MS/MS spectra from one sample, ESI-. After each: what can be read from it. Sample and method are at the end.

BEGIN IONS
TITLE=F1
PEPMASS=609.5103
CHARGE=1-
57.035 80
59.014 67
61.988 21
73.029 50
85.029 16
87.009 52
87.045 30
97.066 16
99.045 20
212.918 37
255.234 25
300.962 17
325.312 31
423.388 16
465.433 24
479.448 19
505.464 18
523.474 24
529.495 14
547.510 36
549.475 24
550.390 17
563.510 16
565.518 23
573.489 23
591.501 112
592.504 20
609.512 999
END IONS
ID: Tentative composition C37H69O6-. A better scan would help confirm this. (p = 0.69). It comes off at 433 s. Collision energy 28.
Peaks:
- 57.035 = C3H5O-
- 59.014 = C2H3O2-
- 73.029 = C3H5O2-
- 85.029 = C4H5O2-
- 87.009 = C3H3O3-
- 87.045 = C4H7O2-
- 97.066 = C6H9O-
- 99.045 = C5H7O2-
- 255.234 = C16H31O2-
- 325.312 = C21H41O2-
- 465.433 = C30H57O3- (C7H12O3 lost)
- 479.448 = C31H59O3- (C6H10O3 lost)
- 505.464 = C33H61O3- (C4H8O3 lost)
- 523.474 = C33H63O4- (C4H6O2 lost)
- 547.510 = C36H67O3- (CH2O3 lost)
- 573.489 = C37H65O4- (2 H2O lost)
- 591.501 = C37H67O5- (H2O lost)
- 609.512 = C37H69O6- precursor

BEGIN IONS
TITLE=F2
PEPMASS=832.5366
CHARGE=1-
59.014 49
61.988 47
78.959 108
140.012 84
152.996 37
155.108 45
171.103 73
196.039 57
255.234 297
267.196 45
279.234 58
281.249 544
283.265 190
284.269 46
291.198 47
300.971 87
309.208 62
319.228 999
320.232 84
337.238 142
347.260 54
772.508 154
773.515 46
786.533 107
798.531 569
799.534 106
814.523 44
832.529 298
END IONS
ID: Tentative composition C43H79NO12P-. This ion alone may not settle the call. (p = 0.58). It comes off at 434 s. Collision energy 28.
Peaks:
- 59.014 = C2H3O2-
- 78.959 = O3P-
- 140.012 = C2H7NO4P-
- 155.108 = C9H15O2-
- 171.103 = C9H15O3-
- 196.039 = C5H11NO5P-
- 255.234 = C16H31O2-
- 279.234 = C18H31O2-
- 281.249 = C18H33O2-
- 283.265 = C18H35O2-
- 291.198 = C18H27O3-
- 309.208 = C18H29O4-
- 319.228 = C20H31O3-
- 337.238 = C20H33O4-
- 347.260 = C22H35O3-
- 814.523 = C43H77NO11P- (H2O lost)
- 832.529 = C43H79NO12P- precursor

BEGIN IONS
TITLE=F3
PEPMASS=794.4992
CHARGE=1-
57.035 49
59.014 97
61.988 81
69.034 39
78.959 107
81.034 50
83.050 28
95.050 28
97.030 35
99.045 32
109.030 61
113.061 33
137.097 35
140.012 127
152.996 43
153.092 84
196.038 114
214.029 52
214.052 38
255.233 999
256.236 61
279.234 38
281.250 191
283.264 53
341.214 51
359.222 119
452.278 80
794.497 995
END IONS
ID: C43H73NO10P-; most likely C43H74NO10P as [M-H]-. No structure assigned. Likely class: Glycerophospholipids. (p = 0.95). It comes off at 434 s. Collision energy 28.
Peaks:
- 57.035 = C3H5O-
- 59.014 = C2H3O2-
- 78.959 = O3P-
- 81.034 = C5H5O-
- 109.030 = C6H5O2-
- 140.012 = C2H7NO4P-
- 152.996 = C3H6O5P-
- 153.092 = C9H13O2-
- 196.038 = C5H11NO5P-
- 214.029 = C8H9NO4P-
- 255.233 = C16H31O2-
- 281.250 = C18H33O2-
- 283.264 = C18H35O2-
- 341.214 = C22H29O3-
- 452.278 = C21H43NO7P-
- 794.497 = C43H73NO10P- precursor

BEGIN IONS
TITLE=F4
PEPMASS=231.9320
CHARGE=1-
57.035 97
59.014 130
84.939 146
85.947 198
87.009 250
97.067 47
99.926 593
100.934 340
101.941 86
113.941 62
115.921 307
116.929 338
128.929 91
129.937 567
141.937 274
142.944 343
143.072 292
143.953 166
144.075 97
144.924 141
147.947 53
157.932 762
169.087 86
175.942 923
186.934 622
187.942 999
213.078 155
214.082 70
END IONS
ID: Reads as inorganic or metal-containing ion. (p = 0.80). It comes off at 434 s. Collision energy 28.

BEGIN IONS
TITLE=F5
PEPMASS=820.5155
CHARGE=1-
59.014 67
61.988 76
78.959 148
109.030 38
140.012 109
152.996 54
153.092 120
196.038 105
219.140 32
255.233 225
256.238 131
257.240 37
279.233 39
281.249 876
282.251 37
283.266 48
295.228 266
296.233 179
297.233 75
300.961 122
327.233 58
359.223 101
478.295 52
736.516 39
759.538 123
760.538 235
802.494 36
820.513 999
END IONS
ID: Likely the lipid PE 40:7;O2 (C45H76NO10P, [M-H]-). A better scan would help confirm this. (p = 0.72). It comes off at 434 s. Collision energy 28.
Peaks:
- 59.014 = C2H3O2-
- 78.959 = O3P-
- 109.030 = C6H5O2-
- 140.012 = C2H7NO4P-
- 152.996 = C3H6O5P-
- 153.092 = C9H13O2-
- 196.038 = C5H11NO5P-
- 255.233 = C16H31O2-
- 279.233 = C18H31O2-
- 281.249 = C18H33O2-
- 283.266 = C18H35O2-
- 295.228 = C18H31O3-
- 327.233 = C22H31O2-
- 359.223 = C22H31O4-
- 478.295 = C23H45NO7P-
- 736.516 = C45H70NO7- (H5O3P lost)
- 820.513 = C45H75NO10P- precursor

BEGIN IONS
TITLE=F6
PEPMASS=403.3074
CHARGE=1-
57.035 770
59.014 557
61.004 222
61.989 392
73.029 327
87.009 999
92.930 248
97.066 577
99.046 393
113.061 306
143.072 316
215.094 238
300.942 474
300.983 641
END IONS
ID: Tentative composition C22H43O6-. A better scan would help confirm this. (p = 0.85). It comes off at 435 s. Collision energy 28.
Peaks:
- 57.035 = C3H5O-
- 59.014 = C2H3O2-
- 73.029 = C3H5O2-
- 87.009 = C3H3O3-
- 97.066 = C6H9O-
- 99.046 = C5H7O2-
- 113.061 = C6H9O2-
- 143.072 = C7H11O3-

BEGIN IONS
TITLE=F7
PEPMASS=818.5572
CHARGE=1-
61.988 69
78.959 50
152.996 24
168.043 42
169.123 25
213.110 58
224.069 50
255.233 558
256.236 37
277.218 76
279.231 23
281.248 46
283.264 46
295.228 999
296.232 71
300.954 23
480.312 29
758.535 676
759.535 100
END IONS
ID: A weak lead: PC 34:2;O, C42H80NO9P, [M+HCOO]-. (p = 0.69). It comes off at 435 s. Collision energy 28.
Peaks:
- 78.959 = O3P-
- 168.043 = C4H11NO4P-
- 224.069 = C7H15NO5P-
- 255.233 = C16H31O2-
- 277.218 = C18H29O2-
- 283.264 = C18H35O2-
- 295.228 = C18H31O3-
- 758.535 = C41H77NO9P- (C2H4O2 lost)

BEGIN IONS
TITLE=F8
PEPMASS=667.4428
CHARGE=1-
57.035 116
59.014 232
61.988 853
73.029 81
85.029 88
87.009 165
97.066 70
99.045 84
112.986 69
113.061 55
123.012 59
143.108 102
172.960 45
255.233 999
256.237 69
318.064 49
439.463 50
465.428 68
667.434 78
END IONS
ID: By mass alone: 143.108 C8H15O2-, 113.061 C6H9O2-, 99.045 C5H7O2-, 97.066 C6H9O-, 87.009 C3H3O3-, 85.029 C4H5O2-, 59.014 C2H3O2-, 57.035 C3H5O-. The spectrum may be mixed. It comes off at 438 s. Collision energy 28.

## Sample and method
Sample origin: Mus musculus
Mass spectrometer: Thermo Q Exactive HF hybrid Orbitrap
Study design: Lipidomics of liver from wild-type and Cyp2c44 knockout mice on standard chow, testing whether loss of the epoxygenase changes hepatic lipid and fatty acid levels. Liver homogenates were analysed in positive and negative ionisation modes.
Preparation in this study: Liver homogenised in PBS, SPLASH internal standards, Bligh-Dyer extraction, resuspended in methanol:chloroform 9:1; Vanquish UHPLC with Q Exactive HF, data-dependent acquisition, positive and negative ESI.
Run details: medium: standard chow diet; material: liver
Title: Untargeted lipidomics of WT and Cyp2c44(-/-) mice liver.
